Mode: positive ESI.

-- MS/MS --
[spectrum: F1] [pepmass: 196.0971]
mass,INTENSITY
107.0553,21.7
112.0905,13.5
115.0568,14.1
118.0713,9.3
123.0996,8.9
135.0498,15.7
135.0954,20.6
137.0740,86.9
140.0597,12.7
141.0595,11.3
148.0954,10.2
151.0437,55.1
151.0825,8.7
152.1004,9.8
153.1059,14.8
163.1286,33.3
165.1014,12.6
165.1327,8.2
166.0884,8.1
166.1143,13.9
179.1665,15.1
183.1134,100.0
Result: Precursor loses CH4S to 148.0954. Elutes at 143 s.

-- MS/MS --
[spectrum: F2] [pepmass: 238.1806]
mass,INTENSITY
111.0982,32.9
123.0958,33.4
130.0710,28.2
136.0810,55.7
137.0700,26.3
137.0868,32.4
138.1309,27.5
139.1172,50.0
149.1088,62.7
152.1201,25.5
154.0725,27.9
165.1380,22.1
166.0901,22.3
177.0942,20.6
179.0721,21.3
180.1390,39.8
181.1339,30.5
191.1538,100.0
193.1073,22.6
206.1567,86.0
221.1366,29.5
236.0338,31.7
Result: No confident match or formula. Elutes at 156 s.

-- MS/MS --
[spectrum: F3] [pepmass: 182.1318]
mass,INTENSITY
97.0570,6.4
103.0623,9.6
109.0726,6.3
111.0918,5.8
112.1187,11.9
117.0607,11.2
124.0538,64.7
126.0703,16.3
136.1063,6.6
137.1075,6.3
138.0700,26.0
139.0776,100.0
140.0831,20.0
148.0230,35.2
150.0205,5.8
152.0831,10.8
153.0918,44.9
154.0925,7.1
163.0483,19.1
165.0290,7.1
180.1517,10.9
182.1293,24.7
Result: Precursor loses C4H8 to 126.0703. Elutes at 160 s.

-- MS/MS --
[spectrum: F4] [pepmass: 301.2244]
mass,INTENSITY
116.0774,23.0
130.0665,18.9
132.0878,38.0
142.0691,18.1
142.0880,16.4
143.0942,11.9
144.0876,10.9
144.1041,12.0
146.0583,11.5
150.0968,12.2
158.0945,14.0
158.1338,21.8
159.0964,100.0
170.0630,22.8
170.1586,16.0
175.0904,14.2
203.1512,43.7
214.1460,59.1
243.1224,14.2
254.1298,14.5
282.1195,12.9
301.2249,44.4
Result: No annotation. Elutes at 166 s.

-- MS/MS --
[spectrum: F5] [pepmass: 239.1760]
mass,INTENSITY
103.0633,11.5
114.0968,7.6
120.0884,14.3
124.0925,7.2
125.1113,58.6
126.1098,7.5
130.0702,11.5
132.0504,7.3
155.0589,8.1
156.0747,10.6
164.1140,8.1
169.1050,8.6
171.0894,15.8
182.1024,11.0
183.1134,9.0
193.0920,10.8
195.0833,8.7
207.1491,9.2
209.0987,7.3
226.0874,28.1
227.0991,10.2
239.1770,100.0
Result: Tentative composition C13H23N2O2+. This scan alone may not settle the call. Much of the strong signal is not assigned to this ion. Elutes at 185 s.

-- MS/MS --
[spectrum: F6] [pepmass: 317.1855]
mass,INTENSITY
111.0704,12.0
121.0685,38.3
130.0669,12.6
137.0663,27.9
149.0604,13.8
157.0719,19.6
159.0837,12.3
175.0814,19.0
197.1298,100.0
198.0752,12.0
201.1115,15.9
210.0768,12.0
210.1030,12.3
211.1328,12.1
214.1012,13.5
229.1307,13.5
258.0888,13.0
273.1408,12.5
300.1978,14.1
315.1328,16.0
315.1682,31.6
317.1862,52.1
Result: Tentative composition C18H25N2O3+. Elutes at 193 s.

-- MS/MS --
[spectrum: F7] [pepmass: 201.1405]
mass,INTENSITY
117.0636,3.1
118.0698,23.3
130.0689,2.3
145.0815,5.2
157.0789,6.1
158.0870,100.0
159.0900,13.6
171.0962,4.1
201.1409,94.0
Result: Candidate ion formulas, none certain: C10H21N2S+, score 0.44. Elutes at 196 s.

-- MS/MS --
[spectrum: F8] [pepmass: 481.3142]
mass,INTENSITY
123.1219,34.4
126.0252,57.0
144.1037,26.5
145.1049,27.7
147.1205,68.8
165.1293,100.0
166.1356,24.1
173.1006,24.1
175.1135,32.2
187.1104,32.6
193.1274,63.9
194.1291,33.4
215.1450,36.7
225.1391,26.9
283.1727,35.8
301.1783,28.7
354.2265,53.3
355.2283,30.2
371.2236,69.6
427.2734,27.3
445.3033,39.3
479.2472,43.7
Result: Tentative composition C27H45O7+. This scan alone may not settle the call. Much of the strong signal is not assigned to this ion. Elutes at 196 s.

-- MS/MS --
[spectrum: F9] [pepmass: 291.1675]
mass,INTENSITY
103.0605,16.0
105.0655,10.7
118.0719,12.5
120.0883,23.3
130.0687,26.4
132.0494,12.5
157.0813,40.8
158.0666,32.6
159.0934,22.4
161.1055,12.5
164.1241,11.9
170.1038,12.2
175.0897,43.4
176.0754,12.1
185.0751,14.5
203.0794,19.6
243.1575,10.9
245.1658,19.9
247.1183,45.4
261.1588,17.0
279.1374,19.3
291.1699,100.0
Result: Precursor loses CH2O to 261.1588. Fragments with one fitting formula: 105.0655 C3H9N2O2+. Elutes at 197 s.

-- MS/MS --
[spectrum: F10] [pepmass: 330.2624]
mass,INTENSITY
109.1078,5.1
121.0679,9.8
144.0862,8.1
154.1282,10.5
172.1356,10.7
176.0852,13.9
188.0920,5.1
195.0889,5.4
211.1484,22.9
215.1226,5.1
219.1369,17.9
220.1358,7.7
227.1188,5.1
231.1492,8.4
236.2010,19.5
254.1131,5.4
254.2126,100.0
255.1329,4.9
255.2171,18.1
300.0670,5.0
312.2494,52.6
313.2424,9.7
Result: The ion is C18H36NO4+. Elutes at 199 s.

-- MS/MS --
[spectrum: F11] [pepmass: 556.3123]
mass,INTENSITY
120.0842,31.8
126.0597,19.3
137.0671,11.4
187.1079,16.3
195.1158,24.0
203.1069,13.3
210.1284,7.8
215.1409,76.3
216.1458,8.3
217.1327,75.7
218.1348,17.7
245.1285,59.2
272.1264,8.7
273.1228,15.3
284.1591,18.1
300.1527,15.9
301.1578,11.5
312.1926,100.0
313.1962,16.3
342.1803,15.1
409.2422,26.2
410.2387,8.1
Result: Tentative composition C29H42N5O6+. Elutes at 202 s.
Structure candidates for C29H41N5O6 [M+H]+, most likely first: CC(C)C(NC(=O)C1CCCN1C(=O)C1CCCN1C(=O)C1CCCN1C(=O)C(N)Cc1ccccc1)C(=O)O (in silico): 11%; CC(C)C(NC(=O)C1CCCN1C(=O)C1CCCN1C(=O)C(N)Cc1ccccc1)C(=O)N1CCCC1C(=O)O (in silico): 6%; O=C(CCCCCC1NC(=O)C2CCCN2C(=O)C(Cc2ccccc2)NC(=O)C2(CCCCC2)NC1=O)NO: 3%; something else: 80%
Peak assignments: 410.2387 = C19H32N5O5+; 409.2422 = C20H33N4O5+; 342.1803 = C19H24N3O3+; 312.1926 = C15H26N3O4+; 301.1578 = C22H21O+; 300.1527 = C22H20O+•; 284.1591 = C13H22N3O4+; 273.1228 = C15H17N2O3+; 245.1285 = C14H17N2O2+; 217.1327 = C13H17N2O+; 215.1409 = C13H17N3+•; 210.1284 = C15H16N+; 203.1069 = C13H15O2+; 195.1158 = C15H15+; 187.1079 = C8H15N2O3+

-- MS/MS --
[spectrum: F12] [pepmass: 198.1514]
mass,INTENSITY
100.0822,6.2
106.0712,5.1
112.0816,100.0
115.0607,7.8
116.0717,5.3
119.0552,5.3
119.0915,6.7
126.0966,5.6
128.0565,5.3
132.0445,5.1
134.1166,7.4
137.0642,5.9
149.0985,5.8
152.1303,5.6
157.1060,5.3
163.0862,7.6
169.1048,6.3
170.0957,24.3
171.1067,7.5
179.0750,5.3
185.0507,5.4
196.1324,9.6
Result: Fragments with one fitting formula: 116.0717 C5H10NO2+. Elutes at 211 s.

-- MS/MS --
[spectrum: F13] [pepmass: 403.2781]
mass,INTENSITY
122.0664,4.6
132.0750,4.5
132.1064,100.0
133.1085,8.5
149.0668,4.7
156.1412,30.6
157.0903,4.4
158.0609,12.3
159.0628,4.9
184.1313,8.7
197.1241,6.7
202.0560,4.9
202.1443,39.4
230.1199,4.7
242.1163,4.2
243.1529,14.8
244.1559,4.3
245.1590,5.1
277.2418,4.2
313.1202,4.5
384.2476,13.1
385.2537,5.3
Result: Tentative composition C20H39N2O6+. Much of the strong signal is not assigned to this ion. Elutes at 214 s.

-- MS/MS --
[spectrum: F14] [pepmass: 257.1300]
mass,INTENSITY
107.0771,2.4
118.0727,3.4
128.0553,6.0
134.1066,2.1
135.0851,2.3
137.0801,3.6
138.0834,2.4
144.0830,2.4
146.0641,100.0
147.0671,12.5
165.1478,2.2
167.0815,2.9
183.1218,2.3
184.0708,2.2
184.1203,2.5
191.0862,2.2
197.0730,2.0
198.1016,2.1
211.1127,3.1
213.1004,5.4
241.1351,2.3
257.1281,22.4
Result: Candidate ion formulas, none certain: C12H21N2O2S+, score 0.40. Elutes at 215 s.

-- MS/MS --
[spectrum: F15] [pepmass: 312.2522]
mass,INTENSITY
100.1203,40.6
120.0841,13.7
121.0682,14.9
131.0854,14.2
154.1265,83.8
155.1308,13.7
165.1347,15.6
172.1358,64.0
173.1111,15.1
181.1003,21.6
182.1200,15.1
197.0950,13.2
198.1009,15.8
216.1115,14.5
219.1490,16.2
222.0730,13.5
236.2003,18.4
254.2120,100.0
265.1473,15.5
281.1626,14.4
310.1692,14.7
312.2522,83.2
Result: Tentative composition C18H34NO3+. Much of the strong signal is not assigned to this ion. Elutes at 219 s.

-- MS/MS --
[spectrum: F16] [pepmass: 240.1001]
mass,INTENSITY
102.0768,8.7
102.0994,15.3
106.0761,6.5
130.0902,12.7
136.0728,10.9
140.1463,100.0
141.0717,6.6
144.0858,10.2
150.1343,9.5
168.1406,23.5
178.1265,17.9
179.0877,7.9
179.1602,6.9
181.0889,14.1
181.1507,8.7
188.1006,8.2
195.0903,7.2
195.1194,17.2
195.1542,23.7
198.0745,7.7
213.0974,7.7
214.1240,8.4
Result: Tentative composition C13H15NNaO2+. Another ion of the same compound would help confirm this. Much of the strong signal is not assigned to this ion. Elutes at 223 s.

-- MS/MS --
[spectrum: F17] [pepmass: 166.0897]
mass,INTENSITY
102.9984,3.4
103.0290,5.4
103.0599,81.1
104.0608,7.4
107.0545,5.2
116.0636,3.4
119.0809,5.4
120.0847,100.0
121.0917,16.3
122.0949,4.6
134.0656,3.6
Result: Precursor loses CH2O2 to 120.0847. Elutes at 225 s.

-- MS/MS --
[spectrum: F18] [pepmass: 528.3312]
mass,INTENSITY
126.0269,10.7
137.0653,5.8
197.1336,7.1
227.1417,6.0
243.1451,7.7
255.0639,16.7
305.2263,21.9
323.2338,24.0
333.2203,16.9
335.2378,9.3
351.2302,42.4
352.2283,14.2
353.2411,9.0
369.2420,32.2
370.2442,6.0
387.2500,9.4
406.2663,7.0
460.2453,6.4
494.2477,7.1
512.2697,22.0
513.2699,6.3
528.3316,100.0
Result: Tentative composition C31H46NO6+. Likely class: Steroids and steroid derivatives. Elutes at 226 s.
Peak assignments: 528.3316 = C31H46NO6+ precursor; 369.2420 = C24H33O3+; 352.2283 = C23H30NO2+; 351.2302 = C24H31O2+; 335.2378 = C24H31O+; 333.2203 = C24H29O+; 305.2263 = C23H29+; 255.0639 = C15H11O4+; 227.1417 = C16H19O+; 197.1336 = C15H17+

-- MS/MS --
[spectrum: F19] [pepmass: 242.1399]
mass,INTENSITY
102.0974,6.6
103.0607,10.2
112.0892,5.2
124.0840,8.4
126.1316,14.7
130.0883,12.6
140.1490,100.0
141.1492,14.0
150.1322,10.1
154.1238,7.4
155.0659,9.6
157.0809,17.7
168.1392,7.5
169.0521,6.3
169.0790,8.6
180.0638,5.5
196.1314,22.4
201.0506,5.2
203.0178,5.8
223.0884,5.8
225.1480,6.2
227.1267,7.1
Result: Fragments with one fitting formula: 168.1392 C10H18NO+, 154.1238 C9H16NO+. Elutes at 227 s.

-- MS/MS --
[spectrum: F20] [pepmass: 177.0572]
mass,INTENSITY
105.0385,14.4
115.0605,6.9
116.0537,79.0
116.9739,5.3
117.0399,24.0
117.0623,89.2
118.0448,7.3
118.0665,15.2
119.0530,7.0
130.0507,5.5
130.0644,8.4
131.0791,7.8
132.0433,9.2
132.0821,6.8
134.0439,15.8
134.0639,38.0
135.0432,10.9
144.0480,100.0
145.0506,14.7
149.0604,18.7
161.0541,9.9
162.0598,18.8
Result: No confident match or formula. Elutes at 243 s.

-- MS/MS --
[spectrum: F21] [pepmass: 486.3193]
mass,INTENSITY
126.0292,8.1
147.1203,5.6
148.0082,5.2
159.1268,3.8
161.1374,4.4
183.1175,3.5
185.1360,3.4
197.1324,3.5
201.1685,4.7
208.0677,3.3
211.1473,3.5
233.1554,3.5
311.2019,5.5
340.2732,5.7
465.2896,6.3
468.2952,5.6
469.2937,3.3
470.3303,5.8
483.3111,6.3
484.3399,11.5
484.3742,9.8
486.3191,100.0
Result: Tentative composition C29H44NO5+. Elutes at 258 s.

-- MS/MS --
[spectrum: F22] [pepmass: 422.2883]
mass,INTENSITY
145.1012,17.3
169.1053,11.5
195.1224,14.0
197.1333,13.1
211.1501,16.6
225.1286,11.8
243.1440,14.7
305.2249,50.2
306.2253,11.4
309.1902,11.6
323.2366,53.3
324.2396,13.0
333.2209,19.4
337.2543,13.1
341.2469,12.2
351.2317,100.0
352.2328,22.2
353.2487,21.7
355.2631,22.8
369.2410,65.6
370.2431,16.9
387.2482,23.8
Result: Tentatively 3a-7,12-diketo-cholanic-acid, CC(CCC(=O)O)C1CCC2C3C(=O)CC4CC(O)CCC4(C)C3CC(=O)C12C or a related isomer (C24H36O5, [M+NH4]+). Likely class: Steroids and steroid derivatives. Elutes at 268 s.
Structure candidates for C24H36O5 [M+NH4]+, most likely first: 3a-7,12-diketo-cholanic-acid, CC(CCC(=O)O)C1CCC2C3C(=O)CC4CC(O)CCC4(C)C3CC(=O)C12C: 32%; 3alpha-Hydroxy-1,7-dioxo-5beta-cholan-24-oic Acid, CC(CCC(=O)O)C1CCC2C3C(=O)CC4CC(O)CC(=O)C4(C)C3CCC12C: 5%; CC(CCC(=O)O)C1CCC2C3CC(=O)C4CC(=O)CCC4(C)C3CC(O)C12C: 3%; something else: 60%
Peak assignments: 369.2410 = C24H33O3+; 351.2317 = C24H31O2+; 341.2469 = C23H33O2+; 333.2209 = C24H29O+; 323.2366 = C23H31O+; 305.2249 = C23H29+; 225.1286 = C16H17O+; 197.1333 = C15H17+; 195.1224 = C8H19O5+; 145.1012 = C11H13+

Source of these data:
Source given for the study: animalia
MS platform: maXis
Preparation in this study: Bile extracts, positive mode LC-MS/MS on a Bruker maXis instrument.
Method: positive mode LC-MS/MS, maXis
Material: bile
Title: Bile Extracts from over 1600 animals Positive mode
